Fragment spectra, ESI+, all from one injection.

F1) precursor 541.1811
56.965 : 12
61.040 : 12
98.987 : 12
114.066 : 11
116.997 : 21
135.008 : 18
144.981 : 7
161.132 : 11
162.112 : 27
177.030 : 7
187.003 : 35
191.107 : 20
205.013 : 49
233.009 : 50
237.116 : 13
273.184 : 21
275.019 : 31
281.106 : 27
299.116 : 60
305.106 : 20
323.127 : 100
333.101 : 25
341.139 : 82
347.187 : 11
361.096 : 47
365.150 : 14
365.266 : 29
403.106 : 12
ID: Candidate ion formulas, none certain: C27H29N2O10+ 0.19. Precursor loses C6H8O6 to 365.150. Small ions: 162.112 C7H16NO3+, 161.132 C12H17+, 114.066 C4H8N3O+. RT 4.7 min.

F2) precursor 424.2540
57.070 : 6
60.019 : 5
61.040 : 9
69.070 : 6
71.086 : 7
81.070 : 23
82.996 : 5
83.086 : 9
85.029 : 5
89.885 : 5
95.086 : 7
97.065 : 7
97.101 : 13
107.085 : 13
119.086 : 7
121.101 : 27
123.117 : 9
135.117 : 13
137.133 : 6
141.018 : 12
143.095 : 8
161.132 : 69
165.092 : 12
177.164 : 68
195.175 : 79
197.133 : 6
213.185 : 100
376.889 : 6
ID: Candidate ion formulas, none certain: C19H38NO9+ 0.76. Top candidate: [M+NH4]+ of C19H34O9. Small ions: 161.132 C12H17+, 135.117 C10H15+, 121.101 C9H13+, 107.085 C8H11+, 81.070 C6H9+. RT 4.7 min.

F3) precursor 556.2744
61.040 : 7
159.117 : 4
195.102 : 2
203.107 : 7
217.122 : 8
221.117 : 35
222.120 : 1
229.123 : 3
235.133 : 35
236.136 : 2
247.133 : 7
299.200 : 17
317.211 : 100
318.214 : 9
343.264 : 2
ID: Best ion formula, uncertain: C27H42NO11+. Another ion of the same compound would help confirm this. (p = 0.82). RT 4.7 min.

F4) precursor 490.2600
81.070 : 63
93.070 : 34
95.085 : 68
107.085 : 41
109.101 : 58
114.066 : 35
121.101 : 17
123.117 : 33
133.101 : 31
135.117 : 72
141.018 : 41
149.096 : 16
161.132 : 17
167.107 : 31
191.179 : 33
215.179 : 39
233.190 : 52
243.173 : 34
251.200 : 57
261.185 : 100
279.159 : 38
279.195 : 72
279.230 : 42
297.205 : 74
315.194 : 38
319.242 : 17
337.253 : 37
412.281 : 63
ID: Candidate ion formulas, none certain: C27H40NO5S+ 0.14. Small ions: 135.117 C10H15+, 109.101 C8H13+, 107.085 C8H11+, 95.085 C7H11+, 81.070 C6H9+. RT 4.7 min.

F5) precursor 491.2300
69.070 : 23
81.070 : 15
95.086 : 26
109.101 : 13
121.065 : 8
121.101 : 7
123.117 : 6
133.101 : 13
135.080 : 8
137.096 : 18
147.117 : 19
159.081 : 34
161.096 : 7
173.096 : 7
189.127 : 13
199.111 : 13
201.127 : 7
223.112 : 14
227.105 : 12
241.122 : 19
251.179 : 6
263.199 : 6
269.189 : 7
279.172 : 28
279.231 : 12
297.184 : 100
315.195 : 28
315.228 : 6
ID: Ion C26H35O9+, likely [M+H]+ of C26H34O9; structure open. (p = 0.86). RT 4.9 min.
Possible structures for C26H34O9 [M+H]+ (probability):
  43% 4-Ketoretinoic acid glucuronide, CC(C=CC1=C(C)C(=O)CCC1(C)C)=CC=CC(C)=CC(=O)OC1OC(C(=O)O)C(O)C(O)C1O
  10% 4-Oxo-9-cis-retinoyl-beta-glucuronide, CC(C=CC1=C(C)CCC(=O)C1(C)C)=CC=CC(C)=CC(=O)OC1OC(C(=O)O)C(O)C(O)C1O
  47% none of these

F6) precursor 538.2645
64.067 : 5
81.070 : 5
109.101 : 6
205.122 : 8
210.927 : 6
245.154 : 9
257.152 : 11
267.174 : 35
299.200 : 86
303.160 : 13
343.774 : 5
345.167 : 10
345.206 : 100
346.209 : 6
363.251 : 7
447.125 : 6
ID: Best ion formula, uncertain: C27H40NO10+. (p = 0.70). RT 4.9 min.

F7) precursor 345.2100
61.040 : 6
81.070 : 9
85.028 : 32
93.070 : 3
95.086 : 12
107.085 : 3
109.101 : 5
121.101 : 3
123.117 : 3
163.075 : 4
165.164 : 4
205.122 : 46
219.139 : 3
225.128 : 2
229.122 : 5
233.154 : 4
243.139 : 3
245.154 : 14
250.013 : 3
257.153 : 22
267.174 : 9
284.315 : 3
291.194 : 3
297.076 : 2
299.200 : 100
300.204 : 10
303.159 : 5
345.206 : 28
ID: Small ions: 95.086 C7H11+, 85.028 C4H5O2+, 81.070 C6H9+. RT 4.9 min.

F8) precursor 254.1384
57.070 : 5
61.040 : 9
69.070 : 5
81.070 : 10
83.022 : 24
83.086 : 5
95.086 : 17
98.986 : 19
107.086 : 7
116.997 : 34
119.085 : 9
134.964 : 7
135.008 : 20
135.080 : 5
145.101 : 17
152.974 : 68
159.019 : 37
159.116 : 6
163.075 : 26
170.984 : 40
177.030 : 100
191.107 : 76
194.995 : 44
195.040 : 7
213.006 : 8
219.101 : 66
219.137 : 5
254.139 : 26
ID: Reads as calcium adduct ion (CaC7H24N3O4+). (p = 0.56). RT 4.9 min.

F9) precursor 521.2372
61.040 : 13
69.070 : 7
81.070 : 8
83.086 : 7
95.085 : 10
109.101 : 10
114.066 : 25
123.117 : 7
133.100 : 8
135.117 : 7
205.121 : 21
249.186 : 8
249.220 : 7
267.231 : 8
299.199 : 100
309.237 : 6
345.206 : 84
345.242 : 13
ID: Best ion formula, uncertain: C27H37O10+. (p = 0.79). RT 4.9 min.
Possible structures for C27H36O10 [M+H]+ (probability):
  24% CCCCCc1cc(O)c2c(c1)OC(C)(C)C1CCC(C(=O)OC3OC(C(=O)O)C(O)C(O)C3O)=CC21
  6% CC12CCC(=O)C=C1C(=O)CC1C2CCC2(C)C(C(=O)COC3OC(C(=O)O)C(O)C(O)C3O)CCC12
  70% none of these

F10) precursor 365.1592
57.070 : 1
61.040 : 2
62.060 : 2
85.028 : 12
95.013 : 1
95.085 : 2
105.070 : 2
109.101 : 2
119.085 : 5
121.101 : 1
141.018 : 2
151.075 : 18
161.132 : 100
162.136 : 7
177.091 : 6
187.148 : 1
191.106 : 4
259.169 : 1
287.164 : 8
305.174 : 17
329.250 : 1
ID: Ion C19H25O7+, likely [M+H]+ of C19H24O7; structure open. (p = 0.72). RT 5.0 min.
Possible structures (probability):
  24% CC(C)Cc1ccc(C(C)C(=O)OCC(O)C2OC(=O)C(O)=C2O)cc1 as [M+H]+
  18% CC(C)Cc1ccc(C(C)C(=O)OC2OC(C(=O)O)C(O)C(O)C2O)cc1 as [M+H-H2O]+
  7% CC(C)Cc1ccc(C(C)C(=O)OC2C(=O)C(=O)OC2C(O)CO)cc1 as [M+H]+
  51% none of these

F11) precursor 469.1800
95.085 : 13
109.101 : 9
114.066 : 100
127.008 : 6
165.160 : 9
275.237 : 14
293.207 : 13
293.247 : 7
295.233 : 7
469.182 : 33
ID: Small ions: 109.101 C8H13+, 95.085 C7H11+. RT 5.0 min.

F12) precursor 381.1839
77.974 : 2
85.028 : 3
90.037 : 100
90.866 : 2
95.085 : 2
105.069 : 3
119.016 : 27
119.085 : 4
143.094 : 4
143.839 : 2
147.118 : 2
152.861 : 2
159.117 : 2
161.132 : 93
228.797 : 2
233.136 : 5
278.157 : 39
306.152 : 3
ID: Ion C19H29N2O4S+, likely [M+H]+ of C19H28N2O4S; structure open. Likely class: Carboxylic acids and derivatives. (p = 0.87). RT 5.1 min.

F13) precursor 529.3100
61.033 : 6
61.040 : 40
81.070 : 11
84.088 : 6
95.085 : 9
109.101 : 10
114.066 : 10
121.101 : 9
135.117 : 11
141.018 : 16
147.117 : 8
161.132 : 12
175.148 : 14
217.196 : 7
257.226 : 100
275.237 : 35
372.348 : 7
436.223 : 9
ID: Small ions: 161.132 C12H17+, 135.117 C10H15+, 114.066 C4H8N3O+, 109.101 C8H13+, 81.070 C6H9+. RT 5.1 min.

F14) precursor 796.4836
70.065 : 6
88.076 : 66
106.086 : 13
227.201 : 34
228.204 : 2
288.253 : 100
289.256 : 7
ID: Small ions: 106.086 C4H12NO2+, 88.076 C4H10NO+, 70.065 C4H8N+. RT 5.2 min.

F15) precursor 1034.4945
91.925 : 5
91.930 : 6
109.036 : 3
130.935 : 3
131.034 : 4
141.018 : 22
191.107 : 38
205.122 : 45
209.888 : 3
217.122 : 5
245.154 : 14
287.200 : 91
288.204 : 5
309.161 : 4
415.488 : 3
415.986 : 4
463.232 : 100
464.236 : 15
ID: Ion C52H76NO20+, likely [2M+NH4]+ of C26H36O10; structure open. Another ion of the same compound would help confirm this. (p = 0.81). RT 5.2 min.

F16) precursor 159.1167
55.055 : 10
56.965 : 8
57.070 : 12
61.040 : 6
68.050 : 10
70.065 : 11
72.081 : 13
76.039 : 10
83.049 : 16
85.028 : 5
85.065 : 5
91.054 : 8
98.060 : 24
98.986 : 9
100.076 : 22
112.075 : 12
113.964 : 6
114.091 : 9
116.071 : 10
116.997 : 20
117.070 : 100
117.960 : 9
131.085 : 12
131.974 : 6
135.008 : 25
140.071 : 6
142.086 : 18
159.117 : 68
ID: Precursor loses C2H4 to 131.085, C3H6 to 117.070. Small ions: 131.085 C10H11+, 117.070 C9H9+, 91.054 C7H7+, 57.070 C4H9+, 55.055 C4H7+. RT 5.2 min.

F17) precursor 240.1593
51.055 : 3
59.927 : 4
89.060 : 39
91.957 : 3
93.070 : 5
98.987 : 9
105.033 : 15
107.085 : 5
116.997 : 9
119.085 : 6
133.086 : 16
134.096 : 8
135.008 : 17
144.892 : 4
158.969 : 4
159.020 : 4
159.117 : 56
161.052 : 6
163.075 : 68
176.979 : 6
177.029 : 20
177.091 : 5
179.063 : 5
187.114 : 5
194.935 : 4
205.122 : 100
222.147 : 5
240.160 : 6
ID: Tentatively 2-Hydroxyibuprofen, CC(C(=O)O)c1ccc(CC(C)(C)O)cc1 or a related isomer (C13H18O3, [M+NH4]+). (p = 0.62). RT 5.3 min.
Possible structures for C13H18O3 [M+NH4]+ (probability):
  15% 2-Hydroxyibuprofen, CC(C(=O)O)c1ccc(CC(C)(C)O)cc1
  4% 1-Hydroxyibuprofen, CC(C(=O)O)c1ccc(C(O)C(C)C)cc1
  81% none of these

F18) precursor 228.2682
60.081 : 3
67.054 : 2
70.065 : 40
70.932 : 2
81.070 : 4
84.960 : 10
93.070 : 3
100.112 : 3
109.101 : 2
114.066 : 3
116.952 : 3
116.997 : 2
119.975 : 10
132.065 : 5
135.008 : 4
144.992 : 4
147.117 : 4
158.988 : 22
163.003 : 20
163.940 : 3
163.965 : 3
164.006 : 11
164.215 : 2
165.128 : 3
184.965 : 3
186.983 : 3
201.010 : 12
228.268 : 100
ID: Best ion formula, uncertain: C15H34N+. RT 5.3 min.

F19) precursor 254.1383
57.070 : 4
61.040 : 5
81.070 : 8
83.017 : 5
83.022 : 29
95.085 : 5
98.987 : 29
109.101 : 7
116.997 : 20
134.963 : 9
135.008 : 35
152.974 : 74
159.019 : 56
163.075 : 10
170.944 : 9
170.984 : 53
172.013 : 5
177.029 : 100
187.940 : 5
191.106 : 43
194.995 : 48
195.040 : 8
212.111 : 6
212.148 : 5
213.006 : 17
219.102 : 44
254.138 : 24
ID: Reads as calcium adduct ion (CaC7H24N3O4+). (p = 0.56). RT 5.4 min.

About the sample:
Species: Homo sapiens
Mass spectrometer: Q Exactive
Preparation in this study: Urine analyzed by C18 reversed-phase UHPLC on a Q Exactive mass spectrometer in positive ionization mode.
Method: C18 RP-UHPLC positive mode, Q Exactive
Material: urine
Clinical group: healthy
Title: SEED Grants - - Urine
Tags: GNPS, Urine, SEED Grants, Metabolomics
Accession: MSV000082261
